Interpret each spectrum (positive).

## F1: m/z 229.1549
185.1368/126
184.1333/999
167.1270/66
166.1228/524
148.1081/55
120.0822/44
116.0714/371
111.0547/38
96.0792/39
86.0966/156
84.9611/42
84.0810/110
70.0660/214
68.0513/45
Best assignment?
Precursor loses CH3NO to 184.1333. Assigned ions: 184.1333 C10H18NO2+, 166.1228 C10H16NO+, 116.0714 C5H10NO2+, 70.0660 C4H8N+. Likely formula C11H20N2O3 ([M+H]+, ion C11H21N2O3+). Likely class: Carboxylic acids and derivatives. RT = 180 s

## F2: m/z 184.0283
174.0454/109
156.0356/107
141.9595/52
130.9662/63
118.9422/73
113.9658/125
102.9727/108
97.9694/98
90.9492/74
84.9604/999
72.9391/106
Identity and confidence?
Likely inorganic or metal-containing ion. RT = 77 s

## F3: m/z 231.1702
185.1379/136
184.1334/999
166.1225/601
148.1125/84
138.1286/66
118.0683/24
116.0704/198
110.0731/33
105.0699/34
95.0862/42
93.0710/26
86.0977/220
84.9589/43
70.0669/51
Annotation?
Likely formula C11H22N2O3 ([M+H]+, ion C11H23N2O3+). Likely class: Carboxylic acids and derivatives. This scan alone may not settle the call. RT = 178 s

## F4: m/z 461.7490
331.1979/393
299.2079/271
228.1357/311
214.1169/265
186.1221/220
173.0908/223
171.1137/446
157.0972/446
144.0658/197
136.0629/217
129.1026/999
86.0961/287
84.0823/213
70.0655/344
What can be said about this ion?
By mass alone: 171.1137 C8H15N2O2+, 157.0972 C7H13N2O2+, 129.1026 C6H13N2O+. RT = 187 s

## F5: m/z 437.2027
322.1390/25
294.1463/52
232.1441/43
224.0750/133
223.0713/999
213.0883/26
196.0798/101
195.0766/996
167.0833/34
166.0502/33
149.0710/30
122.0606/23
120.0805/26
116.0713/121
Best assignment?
Assigned ions: 223.0713 C10H11N2O4+, 195.0766 C9H11N2O3+, 116.0713 C5H10NO2+. Tentative composition C20H29N4O7+. RT = 197 s

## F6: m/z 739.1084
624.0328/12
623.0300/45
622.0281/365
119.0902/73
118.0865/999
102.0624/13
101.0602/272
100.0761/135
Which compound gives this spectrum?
By mass alone: 118.0865 C5H12NO2+, 101.0602 C5H9O2+, 100.0761 C5H10NO+. Tentative formulas, best first: C22H32N2O24P+ (score 0.09, explains 88%). RT = 19 s

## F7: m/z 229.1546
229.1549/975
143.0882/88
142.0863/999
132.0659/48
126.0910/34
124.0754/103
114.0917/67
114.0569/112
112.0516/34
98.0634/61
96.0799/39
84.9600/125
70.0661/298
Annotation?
Assigned ions: 142.0863 C7H12NO2+, 124.0754 C7H10NO+, 114.0917 C6H12NO+, 70.0661 C4H8N+. Tentatively Tmap, CC(C(=O)N1CCCC1C(=O)[O-])[N+](C)(C)C (C11H21N2O3, [M]+). RT = 26 s.
Structure candidates for C11H20N2O3 [M]+, most likely first: Tmap, CC(C(=O)N1CCCC1C(=O)[O-])[N+](C)(C)C, p=62% | other, p=38%

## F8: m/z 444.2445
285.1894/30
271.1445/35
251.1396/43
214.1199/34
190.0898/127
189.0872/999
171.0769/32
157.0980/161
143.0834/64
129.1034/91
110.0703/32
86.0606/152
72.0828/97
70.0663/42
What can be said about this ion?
Likely formula C19H33N5O7 ([M+H]+, ion C19H34N5O7+). Likely class: Carboxylic acids and derivatives. RT = 183 s

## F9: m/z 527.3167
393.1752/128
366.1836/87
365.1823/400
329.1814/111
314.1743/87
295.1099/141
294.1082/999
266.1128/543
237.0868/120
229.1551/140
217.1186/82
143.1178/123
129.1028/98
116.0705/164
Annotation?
Likely formula C24H42N6O7 ([M+H]+, ion C24H43N6O7+). Likely class: Polypeptides. This scan alone may not settle the call. RT = 202 s.
Structure candidates for C24H42N6O7 [M+H]+, most likely first: CC(C)C(N)C(=O)NC(C(=O)N1CCCC1C(=O)NCC(=O)NC(C(=O)NCC(=O)O)C(C)C)C(C)C (in silico), p=18% | other, p=82%

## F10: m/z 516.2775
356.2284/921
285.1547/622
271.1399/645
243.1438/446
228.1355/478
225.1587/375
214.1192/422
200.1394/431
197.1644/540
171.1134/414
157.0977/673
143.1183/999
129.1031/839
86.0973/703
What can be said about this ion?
By mass alone: 157.0977 C7H13N2O2+, 143.1183 C7H15N2O+, 129.1031 C6H13N2O+. RT = 194 s

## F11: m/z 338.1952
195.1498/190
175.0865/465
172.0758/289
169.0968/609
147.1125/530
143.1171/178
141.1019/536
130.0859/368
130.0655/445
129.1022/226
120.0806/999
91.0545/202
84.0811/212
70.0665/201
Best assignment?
By mass alone: 147.1125 C6H15N2O2+, 130.0655 C9H8N+, 120.0806 C8H10N+. RT = 200 s

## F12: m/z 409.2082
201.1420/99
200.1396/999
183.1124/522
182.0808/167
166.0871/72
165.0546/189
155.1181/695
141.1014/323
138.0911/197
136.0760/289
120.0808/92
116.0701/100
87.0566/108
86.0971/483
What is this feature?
Main product ions: 200.1396 C9H18N3O2+, 183.1124 C9H15N2O2+, 155.1181 C8H15N2O+, 86.0971 C5H12N+. Tentatively Asn-Leu-Tyr, CC(C)CC(NC(=O)C(N)CC(N)=O)C(=O)NC(Cc1ccc(O)cc1)C(=O)O or a related isomer (C19H28N4O6, [M+H]+). Likely class: Polypeptides. RT = 199 s.
Structure candidates for C19H28N4O6 [M+H]+, most likely first: Asn-Leu-Tyr, CC(C)CC(NC(=O)C(N)CC(N)=O)C(=O)NC(Cc1ccc(O)cc1)C(=O)O, p=42% | Asn-Ile-Tyr, CCC(C)C(NC(=O)C(N)CC(N)=O)C(=O)NC(Cc1ccc(O)cc1)C(=O)O, p=10% | other, p=48%

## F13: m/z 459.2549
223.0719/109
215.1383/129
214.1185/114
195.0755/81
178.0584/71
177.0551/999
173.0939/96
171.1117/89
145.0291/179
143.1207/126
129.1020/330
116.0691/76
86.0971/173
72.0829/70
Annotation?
By mass alone: 86.0971 C5H12N+. RT = 198 s

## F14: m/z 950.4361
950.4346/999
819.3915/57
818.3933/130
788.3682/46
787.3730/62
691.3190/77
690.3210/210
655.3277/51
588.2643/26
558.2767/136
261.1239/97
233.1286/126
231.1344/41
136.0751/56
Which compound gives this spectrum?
Precursor loses C5H8O4 to 818.3933. RT = 195 s

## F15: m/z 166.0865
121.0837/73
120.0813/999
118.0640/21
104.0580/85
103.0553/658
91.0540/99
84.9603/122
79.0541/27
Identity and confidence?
Precursor loses CH2O2 to 120.0813. Fragment formulas: 120.0813 C8H10N+, 103.0553 C8H7+. Likely Phenylalanine, NC(Cc1ccccc1)C(=O)O or a close isomer (C9H11NO2, [M+H]+). Likely class: Carboxylic acids and derivatives. RT = 61 s.
Structure candidates for C9H11NO2 [M+H]+, most likely first: Phenylalanine, NC(Cc1ccccc1)C(=O)O, p=45% | other, p=55%

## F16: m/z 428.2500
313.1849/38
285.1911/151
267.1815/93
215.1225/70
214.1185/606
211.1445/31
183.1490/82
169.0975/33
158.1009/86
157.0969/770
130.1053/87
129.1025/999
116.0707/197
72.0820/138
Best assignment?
Peaks explained: 214.1185 C9H16N3O3+, 157.0969 C7H13N2O2+, 129.1025 C6H13N2O+, 116.0707 C5H10NO2+. Tentatively CC(C)C(NC(=O)CN)C(=O)NCC(=O)NC(C(=O)N1CCCC1C(=O)O)C(C)C or a related isomer (C19H33N5O6, [M+H]+). Likely class: Polypeptides. RT = 200 s.
Structure candidates for C19H33N5O6 [M+H]+, most likely first: CC(C)C(NC(=O)CN)C(=O)NCC(=O)NC(C(=O)N1CCCC1C(=O)O)C(C)C, p=61% | other, p=39%

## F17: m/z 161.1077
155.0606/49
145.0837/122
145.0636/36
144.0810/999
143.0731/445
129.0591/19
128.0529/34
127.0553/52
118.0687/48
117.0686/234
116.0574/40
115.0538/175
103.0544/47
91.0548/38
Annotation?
Precursor loses NH3 to 144.0810. Assigned ions: 144.0810 C10H10N+, 115.0538 C9H7+, 103.0544 C8H7+. [M+H]+ of C10H12N2, probably Tryptamine, NCCc1c[nH]c2ccccc12. Likely class: Indoles and derivatives. RT = 180 s.
Structure candidates for C10H12N2 [M+H]+, most likely first: Tryptamine, NCCc1c[nH]c2ccccc12, p=83% | other, p=17%

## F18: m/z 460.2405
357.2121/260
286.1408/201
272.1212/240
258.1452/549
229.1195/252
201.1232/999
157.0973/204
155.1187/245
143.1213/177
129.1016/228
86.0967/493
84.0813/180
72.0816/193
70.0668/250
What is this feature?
Assigned ions: 258.1452 C11H20N3O4+, 229.1195 C10H17N2O4+, 201.1232 C9H17N2O3+, 86.0967 C5H12N+. Tentative composition C19H34N5O8+. RT = 191 s

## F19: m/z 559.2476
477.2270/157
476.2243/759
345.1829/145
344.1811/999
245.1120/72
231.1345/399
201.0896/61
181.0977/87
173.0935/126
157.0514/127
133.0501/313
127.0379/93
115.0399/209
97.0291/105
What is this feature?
By mass alone: 157.0514 C8H5N4+, 133.0501 C5H9O4+, 97.0291 C5H5O2+. RT = 173 s

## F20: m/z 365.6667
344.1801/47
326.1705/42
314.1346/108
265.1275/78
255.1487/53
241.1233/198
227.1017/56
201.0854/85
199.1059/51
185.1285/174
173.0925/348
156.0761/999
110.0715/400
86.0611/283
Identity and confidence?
By mass alone: 110.0715 C5H8N3+. RT = 29 s

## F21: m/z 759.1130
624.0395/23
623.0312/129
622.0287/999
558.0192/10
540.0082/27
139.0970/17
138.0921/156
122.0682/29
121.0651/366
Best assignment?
By mass alone: 138.0921 C8H12NO+, 121.0651 C8H9O+. RT = 30 s

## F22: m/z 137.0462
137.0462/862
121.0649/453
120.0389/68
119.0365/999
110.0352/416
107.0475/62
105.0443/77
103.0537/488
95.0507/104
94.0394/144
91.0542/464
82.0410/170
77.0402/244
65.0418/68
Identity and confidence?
Precursor loses H2O to 119.0365, HCN to 110.0352, HNCO to 94.0394. Tentative composition C5H5N4O+. This scan alone may not settle the call. RT = 27 s

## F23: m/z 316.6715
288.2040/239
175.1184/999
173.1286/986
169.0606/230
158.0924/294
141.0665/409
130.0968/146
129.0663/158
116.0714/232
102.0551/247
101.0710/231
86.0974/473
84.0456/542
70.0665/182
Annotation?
By mass alone: 102.0551 C4H8NO2+, 101.0710 C4H9N2O+. RT = 173 s

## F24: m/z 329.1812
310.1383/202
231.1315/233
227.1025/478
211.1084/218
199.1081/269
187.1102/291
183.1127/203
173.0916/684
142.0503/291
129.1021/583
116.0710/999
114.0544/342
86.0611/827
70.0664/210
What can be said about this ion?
Likely formula C14H24N4O5 ([M+H]+, ion C14H25N4O5+). This scan alone may not settle the call. RT = 178 s.
Structure candidates for C14H24N4O5 [M+H]+, most likely first: CC(C)C(NC(=O)CN)C(=O)NCC(=O)N1CCCC1C(=O)O (in silico), p=12% | other, p=88%

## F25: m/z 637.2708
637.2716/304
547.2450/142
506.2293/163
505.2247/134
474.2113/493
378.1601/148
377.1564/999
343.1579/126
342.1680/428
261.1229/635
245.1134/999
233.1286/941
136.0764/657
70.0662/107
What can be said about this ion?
Fragment formulas: 377.1564 C15H25N2O9+, 245.1134 C10H17N2O5+, 233.1286 C13H17N2O2+, 136.0764 C8H10NO+. Likely formula C29H40N4O12 ([M+H]+, ion C29H41N4O12+). Likely class: Carboxylic acids and derivatives. RT = 168 s

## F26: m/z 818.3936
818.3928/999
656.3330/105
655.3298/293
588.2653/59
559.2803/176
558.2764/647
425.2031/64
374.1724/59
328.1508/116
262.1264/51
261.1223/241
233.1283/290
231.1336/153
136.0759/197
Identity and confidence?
Fragments: 655.3298 C29H47N6O11+, 558.2764 C24H40N5O10+. Tentative composition C38H56N7O13+. RT = 195 s

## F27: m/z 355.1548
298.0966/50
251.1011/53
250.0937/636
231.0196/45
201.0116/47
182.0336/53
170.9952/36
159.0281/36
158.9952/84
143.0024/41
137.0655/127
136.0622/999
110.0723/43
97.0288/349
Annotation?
Assigned ions: 250.0937 C10H12N5O3+, 136.0622 C5H6N5+. [M]+ of C14H23N6O3S, probably S-Adenosylmethioninamine, C[S+](CCCN)CC1OC(n2cnc3c(N)ncnc32)C(O)C1O. Likely class: 5'-deoxyribonucleosides. RT = 21 s.
Structure candidates for C14H23N6O3S [M]+, most likely first: S-Adenosylmethioninamine, C[S+](CCCN)CC1OC(n2cnc3c(N)ncnc32)C(O)C1O, p=80% | other, p=20%

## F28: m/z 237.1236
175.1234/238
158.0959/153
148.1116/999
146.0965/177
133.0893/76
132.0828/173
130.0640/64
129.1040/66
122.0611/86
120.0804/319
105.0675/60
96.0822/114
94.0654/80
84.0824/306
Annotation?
Likely formula C12H16N2O3 ([M+H]+, ion C12H17N2O3+). This scan alone may not settle the call. RT = 174 s.
Structure candidates for C12H16N2O3 [M+H]+, most likely first: beta-Ala-Phe, NCCC(=O)NC(Cc1ccccc1)C(=O)O, p=12% | Ala-phe, CC(N)C(=O)NC(Cc1ccccc1)C(=O)O, p=4% | other, p=84%

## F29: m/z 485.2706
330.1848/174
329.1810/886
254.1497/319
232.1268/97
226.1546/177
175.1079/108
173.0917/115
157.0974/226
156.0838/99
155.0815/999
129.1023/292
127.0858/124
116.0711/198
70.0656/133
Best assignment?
Peaks explained: 254.1497 C12H20N3O3+, 155.0815 C7H11N2O2+. Likely formula C21H36N6O7 ([M+H]+, ion C21H37N6O7+). RT = 197 s

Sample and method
Organism: Acinonyx jubatus
Acquired on: maXis
Study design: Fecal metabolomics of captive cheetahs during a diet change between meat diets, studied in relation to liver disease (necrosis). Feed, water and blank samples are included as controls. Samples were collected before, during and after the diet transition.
Time: Day 11
Method: C18 positive ESI maXis
Health: unhealthy
Material: feces
Study: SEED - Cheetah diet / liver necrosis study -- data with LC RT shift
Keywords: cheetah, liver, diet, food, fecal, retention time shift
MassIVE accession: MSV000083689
